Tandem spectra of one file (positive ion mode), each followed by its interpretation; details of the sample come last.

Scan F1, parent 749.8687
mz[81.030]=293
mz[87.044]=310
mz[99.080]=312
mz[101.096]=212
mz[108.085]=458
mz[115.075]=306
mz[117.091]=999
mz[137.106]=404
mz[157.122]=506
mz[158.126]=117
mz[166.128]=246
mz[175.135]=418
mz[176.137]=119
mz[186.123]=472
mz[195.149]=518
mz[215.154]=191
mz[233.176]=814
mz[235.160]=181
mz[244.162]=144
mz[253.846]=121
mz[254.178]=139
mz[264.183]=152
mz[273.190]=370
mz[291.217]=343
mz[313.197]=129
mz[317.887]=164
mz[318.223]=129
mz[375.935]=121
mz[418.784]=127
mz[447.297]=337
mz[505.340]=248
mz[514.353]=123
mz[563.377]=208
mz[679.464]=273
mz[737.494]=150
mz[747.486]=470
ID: By mass alone: 157.122 C9H17O2+, 117.091 C6H13O2+, 115.075 C6H11O2+, 101.096 C6H13O+, 99.080 C6H11O+, 87.044 C4H7O2+. Retention 9.2 min.

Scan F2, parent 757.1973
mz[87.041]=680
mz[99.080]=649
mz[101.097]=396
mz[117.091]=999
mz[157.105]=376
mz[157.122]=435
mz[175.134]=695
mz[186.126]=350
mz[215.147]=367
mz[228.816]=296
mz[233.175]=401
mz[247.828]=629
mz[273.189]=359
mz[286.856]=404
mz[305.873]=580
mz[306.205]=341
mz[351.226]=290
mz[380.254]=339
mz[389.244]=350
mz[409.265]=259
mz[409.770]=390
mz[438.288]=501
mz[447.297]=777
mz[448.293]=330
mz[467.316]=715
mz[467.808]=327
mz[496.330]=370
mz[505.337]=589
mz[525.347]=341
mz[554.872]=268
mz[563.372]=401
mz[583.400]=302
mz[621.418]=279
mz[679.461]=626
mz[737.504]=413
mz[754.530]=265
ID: By mass alone: 157.122 C9H17O2+, 117.091 C6H13O2+, 99.080 C6H11O+. Retention 9.2 min.

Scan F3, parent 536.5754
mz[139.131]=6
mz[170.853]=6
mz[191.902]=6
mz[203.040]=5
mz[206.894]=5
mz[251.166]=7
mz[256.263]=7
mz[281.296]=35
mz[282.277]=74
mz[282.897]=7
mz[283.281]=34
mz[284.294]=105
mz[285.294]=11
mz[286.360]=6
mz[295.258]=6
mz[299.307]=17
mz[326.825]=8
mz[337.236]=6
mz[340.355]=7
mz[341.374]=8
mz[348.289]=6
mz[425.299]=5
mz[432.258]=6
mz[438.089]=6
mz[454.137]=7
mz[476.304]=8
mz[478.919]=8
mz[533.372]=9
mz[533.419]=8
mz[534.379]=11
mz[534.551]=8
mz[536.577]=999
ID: Ion formula probably C36H74NO+. Retention 9.2 min.

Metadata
Organism or sample type: Homo sapiens
Mass spectrometer: maXis
Study design: Stool samples from people who do or do not consume fermented foods were analysed by untargeted LC-MS/MS to find metabolites linked to fermented food consumption. Samples come from a 4-week longitudinal cohort.
This injection: material: feces
Title: Danone fermentation study
